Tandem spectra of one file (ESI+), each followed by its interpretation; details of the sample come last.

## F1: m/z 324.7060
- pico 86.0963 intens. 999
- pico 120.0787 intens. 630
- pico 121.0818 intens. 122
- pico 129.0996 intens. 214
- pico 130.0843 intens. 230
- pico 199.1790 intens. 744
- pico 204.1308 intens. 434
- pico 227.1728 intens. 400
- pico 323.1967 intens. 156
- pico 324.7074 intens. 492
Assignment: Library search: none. No formula scored well. Fragments with one fitting formula: 86.0963 C5H12N+. RT = 152 s

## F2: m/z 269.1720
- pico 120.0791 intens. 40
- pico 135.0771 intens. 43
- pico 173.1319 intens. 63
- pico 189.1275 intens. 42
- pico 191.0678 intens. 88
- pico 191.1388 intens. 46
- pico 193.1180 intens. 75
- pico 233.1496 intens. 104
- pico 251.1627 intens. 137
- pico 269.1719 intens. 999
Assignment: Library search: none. No formula scored well. Losses from the precursor: H2O to 251.1627, 2 H2O to 233.1496. RT = 142 s

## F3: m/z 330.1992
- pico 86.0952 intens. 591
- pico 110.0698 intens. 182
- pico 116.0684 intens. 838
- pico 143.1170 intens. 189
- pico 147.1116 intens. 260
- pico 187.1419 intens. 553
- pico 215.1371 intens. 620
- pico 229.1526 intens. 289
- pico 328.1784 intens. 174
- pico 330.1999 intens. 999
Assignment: Ion C15H28N3O5+, likely [M+H]+ of C15H27N3O5; structure open. Likely class: Carboxylic acids and derivatives. This scan alone may not settle the call. RT = 124 s.
Annotated peaks: 330.1999 precursor; 229.1526 C11H21N2O3+ (C4H7NO2 lost); 215.1371 C10H19N2O3+ (C5H9NO2 lost); 187.1419 C9H19N2O2+ (C6H9NO3 lost); 147.1116 C6H15N2O2+ (C9H13NO3 lost); 143.1170 C7H15N2O+ (C8H13NO4 lost); 110.0698 C5H8N3+; 86.0952 C5H12N+
Possible structures for C15H27N3O5 [M+H]+ (probability): Thr-Leu-Pro, CC(C)CC(NC(=O)C(N)C(C)O)C(=O)N1CCCC1C(=O)O: 0.07; Thr-Ile-Pro, CCC(C)C(NC(=O)C(N)C(C)O)C(=O)N1CCCC1C(=O)O: 0.05; none of these: 0.88

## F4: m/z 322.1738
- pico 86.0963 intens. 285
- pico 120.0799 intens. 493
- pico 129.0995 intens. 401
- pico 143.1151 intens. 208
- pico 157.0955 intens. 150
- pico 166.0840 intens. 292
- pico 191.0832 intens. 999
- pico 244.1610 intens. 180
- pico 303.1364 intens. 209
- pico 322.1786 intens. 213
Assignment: Ion C16H24N3O4+, likely [M+H]+ of C16H23N3O4; structure open. RT = 147 s.
Annotated peaks: 322.1786 precursor; 191.0832 C10H11N2O2+ (C6H13NO2 lost); 157.0955 C7H13N2O2+ (C9H11NO2 lost); 120.0799 C8H10N+; 86.0963 C5H12N+

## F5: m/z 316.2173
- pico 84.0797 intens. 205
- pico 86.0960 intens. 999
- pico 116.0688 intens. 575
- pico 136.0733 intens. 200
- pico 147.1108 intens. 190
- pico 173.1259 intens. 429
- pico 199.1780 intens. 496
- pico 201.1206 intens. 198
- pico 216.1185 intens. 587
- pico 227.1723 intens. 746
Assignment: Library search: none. No formula scored well. Fragments with one fitting formula: 116.0688 C5H10NO2+, 86.0960 C5H12N+, 84.0797 C5H10N+. RT = 123 s

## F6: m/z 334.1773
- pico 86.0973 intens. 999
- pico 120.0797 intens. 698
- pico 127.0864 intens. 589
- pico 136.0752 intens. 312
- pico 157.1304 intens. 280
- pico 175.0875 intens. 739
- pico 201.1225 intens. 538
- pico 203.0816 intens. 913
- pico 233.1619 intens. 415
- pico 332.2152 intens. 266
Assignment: Tentative composition C17H24N3O4+. RT = 142 s.
Annotated peaks: 203.0816 C11H11N2O2+ (C6H13NO2 lost); 201.1225 C9H17N2O3+ (C8H7NO lost); 175.0875 C10H11N2O+ (C7H13NO3 lost); 136.0752 C8H10NO+ (C9H14N2O3 lost); 127.0864 C6H11N2O+; 120.0797 C8H10N+; 86.0973 C5H12N+

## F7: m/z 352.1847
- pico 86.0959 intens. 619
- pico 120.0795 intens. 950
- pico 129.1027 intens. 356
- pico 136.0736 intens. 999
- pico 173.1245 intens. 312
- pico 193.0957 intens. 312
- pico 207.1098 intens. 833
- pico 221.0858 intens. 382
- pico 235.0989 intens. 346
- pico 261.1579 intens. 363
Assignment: Ion C17H26N3O5+, likely [M+H]+ of C17H25N3O5; structure open. This scan alone may not settle the call. RT = 142 s.
Annotated peaks: 261.1579 C15H21N2O2+ (C2H5NO3 lost); 193.0957 C10H13N2O2+ (C7H13NO3 lost); 129.1027 C6H13N2O+; 120.0795 C8H10N+; 86.0959 C5H12N+

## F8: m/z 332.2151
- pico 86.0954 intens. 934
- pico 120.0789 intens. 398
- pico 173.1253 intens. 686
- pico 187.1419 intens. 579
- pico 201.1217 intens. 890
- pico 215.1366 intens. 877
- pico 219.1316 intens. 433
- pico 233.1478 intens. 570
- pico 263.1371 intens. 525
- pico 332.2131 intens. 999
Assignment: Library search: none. No formula scored well. Fragments with one fitting formula: 86.0954 C5H12N+. RT = 137 s

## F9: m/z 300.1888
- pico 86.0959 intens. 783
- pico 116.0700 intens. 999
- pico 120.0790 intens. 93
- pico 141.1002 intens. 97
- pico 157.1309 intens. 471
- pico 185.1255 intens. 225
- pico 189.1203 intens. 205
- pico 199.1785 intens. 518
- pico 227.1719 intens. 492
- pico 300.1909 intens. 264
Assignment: Ion C14H26N3O4+, likely [M+H]+ of C14H25N3O4; structure open. This scan alone may not settle the call. RT = 126 s.
Annotated peaks: 300.1909 precursor; 199.1785 C11H23N2O+ (C3H3NO3 lost); 120.0790 C8H10N+ (C6H16N2O4 lost); 116.0700 C5H10NO2+ (C9H16N2O2 lost); 86.0959 C5H12N+
Possible structures for C14H25N3O4 [M+H]+ (probability): Leu-Ala-Pro, CC(C)CC(N)C(=O)NC(C)C(=O)N1CCCC1C(=O)O: 0.15; Ala-Leu-Pro, CC(C)CC(NC(=O)C(C)N)C(=O)N1CCCC1C(=O)O: 0.12; Ile-Ala-Pro, CCC(C)C(N)C(=O)NC(C)C(=O)N1CCCC1C(=O)O: 0.11; Ala-Ile-Pro, CCC(C)C(NC(=O)C(C)N)C(=O)N1CCCC1C(=O)O: 0.08; none of these: 0.54

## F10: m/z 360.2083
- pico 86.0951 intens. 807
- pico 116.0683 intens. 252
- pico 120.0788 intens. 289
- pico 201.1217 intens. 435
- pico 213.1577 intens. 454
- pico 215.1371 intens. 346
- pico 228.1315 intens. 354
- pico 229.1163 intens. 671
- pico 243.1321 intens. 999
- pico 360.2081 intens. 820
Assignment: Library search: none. No formula scored well. Fragments with one fitting formula: 86.0951 C5H12N+. RT = 138 s

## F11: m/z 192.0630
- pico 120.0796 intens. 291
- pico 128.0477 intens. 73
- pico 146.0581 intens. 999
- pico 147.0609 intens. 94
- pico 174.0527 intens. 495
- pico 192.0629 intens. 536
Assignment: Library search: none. Formula candidates: C8H11NNaO3+, score 0.33. Losses from the precursor: H2O to 174.0527, CH2O2 to 146.0581. RT = 147 s

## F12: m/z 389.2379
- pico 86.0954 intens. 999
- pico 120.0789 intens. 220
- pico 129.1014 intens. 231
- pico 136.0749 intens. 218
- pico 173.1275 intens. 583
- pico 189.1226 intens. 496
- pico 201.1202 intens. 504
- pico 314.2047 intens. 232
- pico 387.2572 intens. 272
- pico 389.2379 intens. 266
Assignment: Ion C17H33N4O6+, likely [M+H]+ of C17H32N4O6; structure open. Likely class: Polypeptides. This scan alone may not settle the call. RT = 149 s.
Annotated peaks: 389.2379 precursor; 314.2047 C15H28N3O4+ (C2H5NO2 lost); 189.1226 C8H17N2O3+; 173.1275 C8H17N2O2+; 136.0749 C8H10NO+; 129.1014 C6H13N2O+; 86.0954 C5H12N+

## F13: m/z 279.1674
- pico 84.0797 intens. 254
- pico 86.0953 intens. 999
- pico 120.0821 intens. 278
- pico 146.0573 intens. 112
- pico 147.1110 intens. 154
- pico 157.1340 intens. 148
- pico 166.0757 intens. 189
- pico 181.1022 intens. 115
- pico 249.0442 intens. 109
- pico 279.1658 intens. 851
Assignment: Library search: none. No formula scored well. Fragments with one fitting formula: 147.1110 C6H15N2O2+, 86.0953 C5H12N+, 84.0797 C5H10N+. RT = 151 s

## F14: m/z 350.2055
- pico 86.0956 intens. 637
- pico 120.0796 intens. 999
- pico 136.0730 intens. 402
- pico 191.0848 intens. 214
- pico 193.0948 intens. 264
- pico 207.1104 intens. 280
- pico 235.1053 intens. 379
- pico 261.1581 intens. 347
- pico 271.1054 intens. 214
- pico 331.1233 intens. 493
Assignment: Ion C18H28N3O4+, likely [M+H]+ of C18H27N3O4; structure open. This scan alone may not settle the call. RT = 141 s.
Annotated peaks: 261.1581 C15H21N2O2+ (C3H7NO2 lost); 235.1053 C12H15N2O3+ (C6H13NO lost); 207.1104 C11H15N2O2+ (C7H13NO2 lost); 191.0848 C15H11+ (C3H17N3O4 lost); 120.0796 C8H10N+; 86.0956 C5H12N+
Possible structures for C18H27N3O4 [M+H]+ (probability): Phe-Ile-Ala, CCC(C)C(NC(=O)C(N)Cc1ccccc1)C(=O)NC(C)C(=O)O: 0.05; Leu-Phe-Ala, CC(C)CC(N)C(=O)NC(Cc1ccccc1)C(=O)NC(C)C(=O)O: 0.04; Ile-Phe-Ala, CCC(C)C(N)C(=O)NC(Cc1ccccc1)C(=O)NC(C)C(=O)O: 0.03; none of these: 0.88

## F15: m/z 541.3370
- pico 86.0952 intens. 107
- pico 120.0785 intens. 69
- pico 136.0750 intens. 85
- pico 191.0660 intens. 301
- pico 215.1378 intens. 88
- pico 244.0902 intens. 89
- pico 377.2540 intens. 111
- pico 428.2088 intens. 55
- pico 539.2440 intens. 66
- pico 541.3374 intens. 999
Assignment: Ion C30H45N4O5+, likely [M+H]+ of C30H44N4O5; structure open. This scan alone may not settle the call. RT = 141 s.
Annotated peaks: 541.3374 precursor; 377.2540 C20H33N4O3+ (C10H12O2 lost); 244.0902 C9H14N3O5+; 215.1378 C10H19N2O3+; 191.0660 C6H11N2O5+; 136.0750 C8H10NO+; 86.0952 C5H12N+

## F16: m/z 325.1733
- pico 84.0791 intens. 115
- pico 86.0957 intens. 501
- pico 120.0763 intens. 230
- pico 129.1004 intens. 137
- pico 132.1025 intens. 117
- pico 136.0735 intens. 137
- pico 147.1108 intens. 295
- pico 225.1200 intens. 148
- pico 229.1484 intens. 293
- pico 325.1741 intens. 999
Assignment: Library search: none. No formula scored well. Fragments with one fitting formula: 86.0957 C5H12N+, 84.0791 C5H10N+. RT = 138 s

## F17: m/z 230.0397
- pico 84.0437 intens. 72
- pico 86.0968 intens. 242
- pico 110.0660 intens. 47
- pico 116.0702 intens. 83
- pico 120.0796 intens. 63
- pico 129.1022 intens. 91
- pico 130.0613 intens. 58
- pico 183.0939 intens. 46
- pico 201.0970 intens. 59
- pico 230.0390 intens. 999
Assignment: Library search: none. No formula scored well. RT = 127 s

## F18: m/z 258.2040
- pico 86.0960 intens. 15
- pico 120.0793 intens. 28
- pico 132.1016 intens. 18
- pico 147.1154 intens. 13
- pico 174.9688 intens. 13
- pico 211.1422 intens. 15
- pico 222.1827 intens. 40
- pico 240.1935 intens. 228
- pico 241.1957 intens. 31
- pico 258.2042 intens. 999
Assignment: Ion C14H28NO3+, likely [M+H]+ of C14H27NO3; structure open. This scan alone may not settle the call. RT = 151 s.
Annotated peaks: 258.2042 precursor; 240.1935 C14H26NO2+ (H2O lost); 222.1827 C14H24NO+ (2 H2O lost); 147.1154 C11H15+ (C3H13NO3 lost); 132.1016 C6H14NO2+ (C8H14O lost); 120.0793 C8H10N+ (C6H18O3 lost); 86.0960 C5H12N+ (C9H16O3 lost)

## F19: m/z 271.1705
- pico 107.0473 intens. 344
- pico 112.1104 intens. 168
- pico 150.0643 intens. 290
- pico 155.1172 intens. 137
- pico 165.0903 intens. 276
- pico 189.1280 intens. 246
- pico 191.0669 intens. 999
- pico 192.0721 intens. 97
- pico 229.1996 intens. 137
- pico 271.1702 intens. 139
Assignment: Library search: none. No formula scored well. Fragments with one fitting formula: 112.1104 C7H14N+. RT = 140 s

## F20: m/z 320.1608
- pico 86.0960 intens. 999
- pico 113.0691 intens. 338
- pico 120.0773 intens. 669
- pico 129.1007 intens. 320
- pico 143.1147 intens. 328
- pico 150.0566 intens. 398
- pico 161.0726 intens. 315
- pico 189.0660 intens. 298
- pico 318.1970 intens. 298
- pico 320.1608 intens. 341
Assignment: Ion C16H22N3O4+, likely [M+H]+ of C16H21N3O4; structure open. This scan alone may not settle the call. RT = 136 s.
Annotated peaks: 320.1608 precursor; 189.0660 C10H9N2O2+ (C6H13NO2 lost); 129.1007 C6H13N2O+ (C10H9NO3 lost); 120.0773 C3H10N3O2+; 113.0691 C5H9N2O+; 86.0960 C5H12N+
Possible structures for C16H21N3O4 [M+H]+ (probability): Gly-Phe-Pro, NCC(=O)NC(Cc1ccccc1)C(=O)N1CCCC1C(=O)O: 0.08; Gly-Pro-Phe, NCC(=O)N1CCCC1C(=O)NC(Cc1ccccc1)C(=O)O: 0.08; none of these: 0.84

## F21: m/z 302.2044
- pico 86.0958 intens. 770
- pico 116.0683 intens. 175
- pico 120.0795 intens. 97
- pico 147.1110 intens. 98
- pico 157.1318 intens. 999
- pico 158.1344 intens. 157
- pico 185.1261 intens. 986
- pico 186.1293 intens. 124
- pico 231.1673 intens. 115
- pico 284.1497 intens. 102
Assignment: Tentatively Ala-Ile-Val, CCC(C)C(NC(=O)C(C)N)C(=O)NC(C(=O)O)C(C)C or a related isomer (C14H27N3O4, [M+H]+). RT = 130 s.
Annotated peaks: 157.1318 C8H17N2O+ (C6H11NO3 lost); 147.1110 C6H15N2O2+ (C8H13NO2 lost); 120.0795 C8H10N+ (C6H18N2O4 lost); 86.0958 C5H12N+
Possible structures for C14H27N3O4 [M+H]+ (probability): Ala-Ile-Val, CCC(C)C(NC(=O)C(C)N)C(=O)NC(C(=O)O)C(C)C: 0.52; Ala-Leu-Val, CC(C)CC(NC(=O)C(C)N)C(=O)NC(C(=O)O)C(C)C: 0.06; none of these: 0.42

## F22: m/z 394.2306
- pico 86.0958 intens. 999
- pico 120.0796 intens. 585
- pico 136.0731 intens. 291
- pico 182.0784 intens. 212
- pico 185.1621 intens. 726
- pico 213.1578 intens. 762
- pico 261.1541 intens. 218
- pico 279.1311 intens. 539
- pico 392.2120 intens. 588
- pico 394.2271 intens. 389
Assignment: Tentative composition C20H32N3O5+. This scan alone may not settle the call. RT = 137 s.
Annotated peaks: 279.1311 C14H19N2O4+ (C6H13NO lost); 213.1578 C11H21N2O2+ (C9H11NO3 lost); 182.0784 C4H12N3O5+; 120.0796 C8H10N+; 86.0958 C5H12N+

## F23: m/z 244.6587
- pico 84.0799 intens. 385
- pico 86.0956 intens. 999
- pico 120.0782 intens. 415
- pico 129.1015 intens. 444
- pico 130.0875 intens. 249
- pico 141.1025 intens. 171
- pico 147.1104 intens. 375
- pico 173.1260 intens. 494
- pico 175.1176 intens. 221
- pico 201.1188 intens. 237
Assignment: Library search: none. No formula scored well. RT = 121 s

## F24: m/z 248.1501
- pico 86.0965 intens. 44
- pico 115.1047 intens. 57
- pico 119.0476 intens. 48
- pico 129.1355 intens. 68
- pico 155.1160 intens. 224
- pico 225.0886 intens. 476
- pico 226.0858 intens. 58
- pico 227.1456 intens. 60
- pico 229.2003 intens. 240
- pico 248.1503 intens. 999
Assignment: Tentative composition C11H22NO5+. This scan alone may not settle the call. RT = 144 s

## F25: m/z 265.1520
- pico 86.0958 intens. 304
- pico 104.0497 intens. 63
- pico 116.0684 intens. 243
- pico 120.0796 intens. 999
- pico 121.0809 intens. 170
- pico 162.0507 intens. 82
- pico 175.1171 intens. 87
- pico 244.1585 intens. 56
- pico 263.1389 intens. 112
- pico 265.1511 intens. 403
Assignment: Ion C14H21N2O3+, likely [M+H]+ of C14H20N2O3; structure open. Likely class: Carboxylic acids and derivatives. This scan alone may not settle the call. RT = 126 s.
Annotated peaks: 120.0796 C8H10N+ (C6H11NO3 lost); 104.0497 C7H6N+ (C7H15NO3 lost); 86.0958 C5H12N+ (C9H9NO3 lost)
Possible structures for C14H20N2O3 [M+H]+ (probability): 2-(5-aminopentanoylamino)-3-phenylpropanoic acid, NCCCCC(=O)NC(Cc1ccccc1)C(=O)O: 0.31; 2-(4-aminopentanoylamino)-3-phenylpropanoic acid, CC(N)CCC(=O)NC(Cc1ccccc1)C(=O)O: 0.06; Valylphenylalanine, CC(C)C(N)C(=O)NC(Cc1ccccc1)C(=O)O: 0.03; none of these: 0.60

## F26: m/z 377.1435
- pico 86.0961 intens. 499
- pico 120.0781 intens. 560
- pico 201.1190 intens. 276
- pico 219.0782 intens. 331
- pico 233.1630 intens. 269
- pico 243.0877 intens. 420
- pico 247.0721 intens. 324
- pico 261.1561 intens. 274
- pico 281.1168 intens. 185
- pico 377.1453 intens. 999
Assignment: [M+H]+ of C17H20N4O6; probably Riboflavin, Cc1cc2nc3c(=O)[nH]c(=O)nc-3n(CC(O)C(O)C(O)CO)c2cc1C or a near isomer. Likely class: Pteridines and derivatives. This scan alone may not settle the call. RT = 144 s.
Annotated peaks: 377.1453 precursor; 247.0721 C12H11N2O4+ (C5H10N2O2 lost); 233.1630 C14H21N2O+ (C3N2O5 lost); 86.0961 C5H12N+
Possible structures for C17H20N4O6 [M+H]+ (probability): Riboflavin, Cc1cc2nc3c(=O)[nH]c(=O)nc-3n(CC(O)C(O)C(O)CO)c2cc1C: 0.45; Cc1ccc2c(nc3c(=O)[nH]c(=O)nc-3n2CC(O)C(O)C(O)CO)c1C: 0.07; Cc1ccc2nc3c(=O)[nH]c(=O)nc-3n(CC(O)C(O)C(O)CO)c2c1C: 0.03; none of these: 0.45

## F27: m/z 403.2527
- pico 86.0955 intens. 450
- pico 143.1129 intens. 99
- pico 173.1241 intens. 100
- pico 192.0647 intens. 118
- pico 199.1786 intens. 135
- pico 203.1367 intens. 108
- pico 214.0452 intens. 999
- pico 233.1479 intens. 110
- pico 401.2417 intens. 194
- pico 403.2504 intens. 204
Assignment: Ion C18H35N4O6+, likely [M+H]+ of C18H34N4O6; structure open. This scan alone may not settle the call. RT = 145 s.
Annotated peaks: 403.2504 precursor; 233.1479 C10H21N2O4+ (C8H14N2O2 lost); 214.0452 C7H8N3O5+ (C11H27NO lost); 203.1367 C9H19N2O3+; 199.1786 C11H23N2O+; 192.0647 C10H10NO3+; 86.0955 C5H12N+

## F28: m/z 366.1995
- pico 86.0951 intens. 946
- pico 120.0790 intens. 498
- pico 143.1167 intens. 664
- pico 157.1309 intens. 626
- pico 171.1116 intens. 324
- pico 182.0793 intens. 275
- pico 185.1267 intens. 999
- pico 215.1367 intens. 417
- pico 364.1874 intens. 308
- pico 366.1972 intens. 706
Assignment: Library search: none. No formula scored well. Fragments with one fitting formula: 86.0951 C5H12N+. RT = 136 s

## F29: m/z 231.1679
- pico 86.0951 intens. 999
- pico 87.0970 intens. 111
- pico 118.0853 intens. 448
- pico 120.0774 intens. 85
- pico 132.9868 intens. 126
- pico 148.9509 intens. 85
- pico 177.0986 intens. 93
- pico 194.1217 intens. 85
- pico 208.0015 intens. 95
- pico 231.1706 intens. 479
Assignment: Ion C11H23N2O3+, likely [M+H]+ of C11H22N2O3; structure open. Likely class: Carboxylic acids and derivatives. This scan alone may not settle the call. RT = 143 s.
Annotated peaks: 231.1706 precursor; 118.0853 C5H12NO2+ (C6H11NO lost); 86.0951 C5H12N+ (C6H11NO3 lost)

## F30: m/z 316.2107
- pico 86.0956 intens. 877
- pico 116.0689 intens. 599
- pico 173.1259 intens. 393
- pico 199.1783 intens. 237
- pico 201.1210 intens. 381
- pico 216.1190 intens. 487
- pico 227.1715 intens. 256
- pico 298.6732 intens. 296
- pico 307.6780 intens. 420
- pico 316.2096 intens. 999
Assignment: Tentative composition C16H30NO5+. This scan alone may not settle the call. RT = 124 s

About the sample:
Organism or sample type: Mus musculus
Mass spectrometer: maXis
Preparation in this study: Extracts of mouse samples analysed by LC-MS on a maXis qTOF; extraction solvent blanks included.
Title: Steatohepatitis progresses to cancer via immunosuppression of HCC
